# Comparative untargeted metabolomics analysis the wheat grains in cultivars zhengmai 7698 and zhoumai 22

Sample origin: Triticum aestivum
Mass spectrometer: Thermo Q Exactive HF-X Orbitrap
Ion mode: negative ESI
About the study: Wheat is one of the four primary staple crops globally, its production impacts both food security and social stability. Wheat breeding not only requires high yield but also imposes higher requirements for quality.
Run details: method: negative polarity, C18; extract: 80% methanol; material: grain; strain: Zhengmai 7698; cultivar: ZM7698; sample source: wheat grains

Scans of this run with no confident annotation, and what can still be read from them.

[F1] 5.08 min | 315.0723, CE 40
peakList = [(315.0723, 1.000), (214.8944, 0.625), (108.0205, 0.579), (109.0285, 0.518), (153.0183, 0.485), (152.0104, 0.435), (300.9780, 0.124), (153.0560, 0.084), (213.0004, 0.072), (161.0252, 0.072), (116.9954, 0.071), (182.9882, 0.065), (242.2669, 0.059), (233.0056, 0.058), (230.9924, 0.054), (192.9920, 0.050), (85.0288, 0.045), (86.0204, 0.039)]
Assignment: Losses from the precursor: C6H10O5 to 153.0183.

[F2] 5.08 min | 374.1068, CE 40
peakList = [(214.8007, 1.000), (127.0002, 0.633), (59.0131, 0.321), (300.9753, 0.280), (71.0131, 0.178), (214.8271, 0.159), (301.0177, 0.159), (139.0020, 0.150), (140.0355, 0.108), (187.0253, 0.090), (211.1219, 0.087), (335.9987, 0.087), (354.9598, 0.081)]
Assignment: Unknown.

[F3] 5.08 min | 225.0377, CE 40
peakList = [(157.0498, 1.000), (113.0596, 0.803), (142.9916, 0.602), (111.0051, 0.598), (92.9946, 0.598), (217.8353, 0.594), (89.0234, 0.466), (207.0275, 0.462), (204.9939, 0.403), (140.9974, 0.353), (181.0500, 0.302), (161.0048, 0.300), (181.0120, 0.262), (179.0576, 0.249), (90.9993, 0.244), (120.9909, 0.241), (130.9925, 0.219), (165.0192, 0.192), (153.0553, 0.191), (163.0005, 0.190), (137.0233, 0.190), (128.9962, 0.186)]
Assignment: Best ion formula, uncertain: C8H10NaO6-. Another ion of the same compound would help confirm this. The spectrum may be mixed.

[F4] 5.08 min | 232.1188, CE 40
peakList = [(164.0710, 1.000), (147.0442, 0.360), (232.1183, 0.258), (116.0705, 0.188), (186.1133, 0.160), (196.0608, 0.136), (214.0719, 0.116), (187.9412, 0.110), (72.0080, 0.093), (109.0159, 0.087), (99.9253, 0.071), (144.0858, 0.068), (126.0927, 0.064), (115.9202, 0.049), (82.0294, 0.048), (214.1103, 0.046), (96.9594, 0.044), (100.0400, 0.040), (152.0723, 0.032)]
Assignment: Best ion formula, uncertain: C10H18NO5-. The spectrum may be mixed.
Peak formulas, by exact mass: 72.0080 C2H2NO2- | 82.0294 C4H4NO- | 116.0705 C5H10NO2- | 147.0442 C9H7O2- (CH11NO3 lost) | 164.0710 C9H10NO2- (CH8O3 lost) | 186.1133 C9H16NO3- (CH2O2 lost) | 232.1183 C10H18NO5- (precursor)

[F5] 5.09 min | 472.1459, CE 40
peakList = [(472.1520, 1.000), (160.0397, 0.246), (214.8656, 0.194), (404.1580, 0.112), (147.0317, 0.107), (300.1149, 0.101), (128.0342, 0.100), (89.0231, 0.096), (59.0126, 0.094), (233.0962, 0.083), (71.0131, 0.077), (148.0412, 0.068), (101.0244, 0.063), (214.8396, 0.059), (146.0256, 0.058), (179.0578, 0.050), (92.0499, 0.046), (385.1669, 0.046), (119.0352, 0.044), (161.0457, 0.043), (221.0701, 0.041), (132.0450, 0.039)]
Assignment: No confident match or formula.

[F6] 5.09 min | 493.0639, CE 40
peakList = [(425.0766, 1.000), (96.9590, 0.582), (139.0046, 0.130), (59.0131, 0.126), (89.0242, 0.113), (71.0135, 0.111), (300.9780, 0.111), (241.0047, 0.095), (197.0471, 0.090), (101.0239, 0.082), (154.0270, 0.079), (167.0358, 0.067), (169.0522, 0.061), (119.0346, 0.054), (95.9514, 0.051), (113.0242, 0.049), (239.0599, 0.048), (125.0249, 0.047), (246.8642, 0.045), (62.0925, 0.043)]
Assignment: Best ion formula, uncertain: C16H22NaO14S-. Another ion of the same compound would help confirm this. The spectrum may be mixed.

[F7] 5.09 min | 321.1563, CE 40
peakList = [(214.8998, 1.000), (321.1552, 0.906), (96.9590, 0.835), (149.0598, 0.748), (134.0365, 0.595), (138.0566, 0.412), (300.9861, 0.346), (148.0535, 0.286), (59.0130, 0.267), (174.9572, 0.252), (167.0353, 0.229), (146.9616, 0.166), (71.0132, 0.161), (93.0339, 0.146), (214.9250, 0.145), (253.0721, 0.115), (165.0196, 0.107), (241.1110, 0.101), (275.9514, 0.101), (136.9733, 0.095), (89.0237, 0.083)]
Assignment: Not annotated. The spectrum may be mixed.

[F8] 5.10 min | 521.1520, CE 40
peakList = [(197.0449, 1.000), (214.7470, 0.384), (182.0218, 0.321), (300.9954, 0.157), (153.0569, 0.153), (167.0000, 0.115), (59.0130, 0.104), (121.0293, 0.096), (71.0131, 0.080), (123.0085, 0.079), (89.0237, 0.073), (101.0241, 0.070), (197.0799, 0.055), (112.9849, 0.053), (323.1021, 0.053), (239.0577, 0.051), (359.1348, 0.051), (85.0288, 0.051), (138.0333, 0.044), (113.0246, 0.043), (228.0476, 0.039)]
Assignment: Best ion formula, uncertain: C21H29O15-. A better scan would help confirm this.

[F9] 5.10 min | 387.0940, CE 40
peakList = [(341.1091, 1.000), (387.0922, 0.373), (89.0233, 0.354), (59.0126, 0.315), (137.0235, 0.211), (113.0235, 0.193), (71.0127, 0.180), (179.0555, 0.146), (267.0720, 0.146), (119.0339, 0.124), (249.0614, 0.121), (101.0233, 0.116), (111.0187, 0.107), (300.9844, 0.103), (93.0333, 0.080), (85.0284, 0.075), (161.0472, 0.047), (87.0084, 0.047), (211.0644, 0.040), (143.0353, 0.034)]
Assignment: Best ion formula, uncertain: C16H19O11-. The spectrum may be mixed.
Peak formulas, by exact mass: 59.0126 C2H3O2- | 71.0127 C3H3O2- | 85.0284 C4H5O2- | 87.0084 C3H3O3- | 89.0233 C3H5O3- | 93.0333 C6H5O- | 101.0233 C4H5O3- | 113.0235 C5H5O3- | 119.0339 C4H7O4- | 137.0235 C7H5O3- | 179.0555 C6H11O6- | 387.0922 C16H19O11- (precursor)

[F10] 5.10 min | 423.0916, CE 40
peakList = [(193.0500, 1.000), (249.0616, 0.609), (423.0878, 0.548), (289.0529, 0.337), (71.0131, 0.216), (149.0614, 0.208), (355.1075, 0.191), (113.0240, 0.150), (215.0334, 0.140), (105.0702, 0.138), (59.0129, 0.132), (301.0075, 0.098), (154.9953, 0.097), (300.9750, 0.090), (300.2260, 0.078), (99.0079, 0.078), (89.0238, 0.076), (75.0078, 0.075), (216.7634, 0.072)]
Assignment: Best ion formula, uncertain: C17H20NaO11-. Another ion of the same compound would help confirm this.
Peak formulas, by exact mass: 59.0129 C2H3O2- | 71.0131 C3H3O2- | 75.0078 C2H3O3- | 89.0238 C3H5O3- | 99.0079 C4H3O3- | 105.0702 C8H9- | 113.0240 C5H5O3- | 154.9953 C4H4NaO5- | 193.0500 C10H9O4- | 215.0334 C12H7O4- | 289.0529 C9H14NaO9- | 423.0878 C17H20NaO11- (precursor)

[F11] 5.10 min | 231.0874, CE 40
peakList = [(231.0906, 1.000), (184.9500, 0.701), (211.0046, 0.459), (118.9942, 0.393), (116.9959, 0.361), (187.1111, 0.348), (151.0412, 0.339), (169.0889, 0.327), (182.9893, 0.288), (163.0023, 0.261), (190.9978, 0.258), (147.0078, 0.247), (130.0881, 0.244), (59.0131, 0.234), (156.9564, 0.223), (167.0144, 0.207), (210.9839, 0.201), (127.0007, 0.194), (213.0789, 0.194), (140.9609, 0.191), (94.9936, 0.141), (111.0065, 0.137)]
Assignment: Unknown. The spectrum may be mixed.

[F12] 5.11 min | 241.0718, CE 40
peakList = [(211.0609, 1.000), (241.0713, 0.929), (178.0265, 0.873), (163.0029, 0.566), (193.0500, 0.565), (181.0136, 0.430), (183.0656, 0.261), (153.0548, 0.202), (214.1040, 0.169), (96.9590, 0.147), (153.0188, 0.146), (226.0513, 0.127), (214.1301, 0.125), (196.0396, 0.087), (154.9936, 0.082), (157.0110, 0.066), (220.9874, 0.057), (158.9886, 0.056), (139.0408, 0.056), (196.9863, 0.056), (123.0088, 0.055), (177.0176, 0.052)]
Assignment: Best ion formula, uncertain: C11H13O6-. A better scan would help confirm this.
Peak formulas, by exact mass: 153.0188 C7H5O4- (C4H8O2 lost) | 153.0548 C8H9O3- (C3H4O3 lost) | 177.0176 C9H5O4- (C2H8O2 lost) | 178.0265 C9H6O4-• | 181.0136 C8H5O5- (C3H8O lost) | 183.0656 C9H11O4- (C2H2O2 lost) | 193.0500 C10H9O4- (CH4O2 lost) | 241.0713 C11H13O6- (precursor)

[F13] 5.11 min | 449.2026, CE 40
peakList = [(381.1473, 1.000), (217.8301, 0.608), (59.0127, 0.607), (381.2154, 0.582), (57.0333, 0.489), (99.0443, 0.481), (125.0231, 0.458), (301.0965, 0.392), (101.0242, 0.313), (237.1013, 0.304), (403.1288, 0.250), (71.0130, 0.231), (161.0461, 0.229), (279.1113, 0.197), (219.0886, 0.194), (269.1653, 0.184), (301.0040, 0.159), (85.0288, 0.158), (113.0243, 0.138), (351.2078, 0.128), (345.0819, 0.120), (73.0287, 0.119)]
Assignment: C20H33O11-; most likely C20H34O11 as [M-H]-. No structure assigned. The spectrum may be mixed.

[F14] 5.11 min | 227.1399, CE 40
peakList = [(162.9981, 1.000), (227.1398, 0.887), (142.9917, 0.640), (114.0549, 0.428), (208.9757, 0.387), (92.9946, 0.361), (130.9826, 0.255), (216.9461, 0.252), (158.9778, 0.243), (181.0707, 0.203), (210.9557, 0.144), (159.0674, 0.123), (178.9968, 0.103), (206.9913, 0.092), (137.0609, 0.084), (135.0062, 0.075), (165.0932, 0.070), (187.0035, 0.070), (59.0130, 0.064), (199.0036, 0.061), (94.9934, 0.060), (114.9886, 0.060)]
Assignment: Unknown. The spectrum may be mixed.

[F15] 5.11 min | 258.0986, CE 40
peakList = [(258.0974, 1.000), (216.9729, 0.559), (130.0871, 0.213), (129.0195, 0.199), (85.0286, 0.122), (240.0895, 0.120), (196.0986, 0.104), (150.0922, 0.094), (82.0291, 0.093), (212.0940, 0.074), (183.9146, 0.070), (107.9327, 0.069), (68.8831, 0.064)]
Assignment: Best ion formula, uncertain: C11H16NO6-.

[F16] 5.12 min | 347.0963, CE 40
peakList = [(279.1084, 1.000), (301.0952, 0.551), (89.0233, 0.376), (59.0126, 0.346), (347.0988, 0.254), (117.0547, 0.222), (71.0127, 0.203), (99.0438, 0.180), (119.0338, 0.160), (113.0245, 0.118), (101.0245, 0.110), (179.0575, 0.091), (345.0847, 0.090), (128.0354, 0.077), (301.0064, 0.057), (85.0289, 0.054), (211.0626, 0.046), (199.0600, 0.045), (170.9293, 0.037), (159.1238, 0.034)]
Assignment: Best ion formula, uncertain: C12H20NaO10-. Another ion of the same compound would help confirm this.
Peak formulas, by exact mass: 59.0126 C2H3O2- | 71.0127 C3H3O2- | 85.0289 C4H5O2- | 89.0233 C3H5O3- | 99.0438 C5H7O2- | 101.0245 C4H5O3- | 113.0245 C5H5O3- | 117.0547 C5H9O3- | 119.0338 C4H7O4- | 199.0600 C9H11O5-

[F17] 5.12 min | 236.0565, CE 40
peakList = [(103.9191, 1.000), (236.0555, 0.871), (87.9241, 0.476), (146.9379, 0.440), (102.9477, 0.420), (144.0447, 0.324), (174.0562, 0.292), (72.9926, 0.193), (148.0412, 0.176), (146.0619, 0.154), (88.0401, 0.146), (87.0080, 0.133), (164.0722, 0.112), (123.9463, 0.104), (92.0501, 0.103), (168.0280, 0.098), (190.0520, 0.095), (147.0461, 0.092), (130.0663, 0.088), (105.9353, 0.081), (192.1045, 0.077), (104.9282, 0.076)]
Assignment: Best ion formula, uncertain: C11H10NO5-. The spectrum may be mixed.

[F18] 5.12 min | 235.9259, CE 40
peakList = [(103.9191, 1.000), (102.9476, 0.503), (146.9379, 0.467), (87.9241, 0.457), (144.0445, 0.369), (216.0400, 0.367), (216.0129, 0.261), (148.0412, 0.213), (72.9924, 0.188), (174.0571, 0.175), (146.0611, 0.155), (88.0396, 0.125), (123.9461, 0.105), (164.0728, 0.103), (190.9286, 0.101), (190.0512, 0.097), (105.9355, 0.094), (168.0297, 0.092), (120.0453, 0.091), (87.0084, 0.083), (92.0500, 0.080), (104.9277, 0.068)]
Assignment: Reads as inorganic or metal-containing ion. A better scan would help confirm this.

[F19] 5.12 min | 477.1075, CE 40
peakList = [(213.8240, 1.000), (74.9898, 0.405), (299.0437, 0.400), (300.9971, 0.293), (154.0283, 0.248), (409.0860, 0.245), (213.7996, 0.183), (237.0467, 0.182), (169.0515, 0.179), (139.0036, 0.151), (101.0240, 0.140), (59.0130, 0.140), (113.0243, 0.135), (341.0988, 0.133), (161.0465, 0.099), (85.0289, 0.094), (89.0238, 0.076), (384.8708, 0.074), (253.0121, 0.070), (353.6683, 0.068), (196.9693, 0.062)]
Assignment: No annotation.

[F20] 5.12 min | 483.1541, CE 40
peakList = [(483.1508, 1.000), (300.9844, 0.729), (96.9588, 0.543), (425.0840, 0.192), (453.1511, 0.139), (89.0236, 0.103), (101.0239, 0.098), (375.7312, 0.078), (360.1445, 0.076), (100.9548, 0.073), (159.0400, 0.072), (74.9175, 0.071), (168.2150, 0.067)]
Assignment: Not annotated.

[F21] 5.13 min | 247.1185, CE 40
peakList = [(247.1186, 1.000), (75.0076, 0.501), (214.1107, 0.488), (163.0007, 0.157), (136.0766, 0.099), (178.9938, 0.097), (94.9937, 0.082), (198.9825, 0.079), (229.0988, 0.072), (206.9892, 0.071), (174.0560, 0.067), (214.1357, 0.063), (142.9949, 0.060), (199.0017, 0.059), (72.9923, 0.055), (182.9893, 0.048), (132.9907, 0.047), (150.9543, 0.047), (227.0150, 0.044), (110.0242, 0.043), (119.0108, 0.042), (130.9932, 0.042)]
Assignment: Not annotated. The spectrum may be mixed.

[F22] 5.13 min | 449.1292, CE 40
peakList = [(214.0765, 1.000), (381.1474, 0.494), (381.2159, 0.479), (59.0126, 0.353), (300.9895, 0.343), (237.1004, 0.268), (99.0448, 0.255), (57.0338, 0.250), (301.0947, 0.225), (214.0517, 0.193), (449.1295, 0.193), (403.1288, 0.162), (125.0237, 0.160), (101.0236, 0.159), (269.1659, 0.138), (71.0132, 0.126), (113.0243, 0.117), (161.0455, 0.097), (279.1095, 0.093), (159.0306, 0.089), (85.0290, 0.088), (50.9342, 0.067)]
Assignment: Best ion formula, uncertain: C16H24F3O11-. Another ion of the same compound would help confirm this. Much of the strong signal is not assigned to this ion.
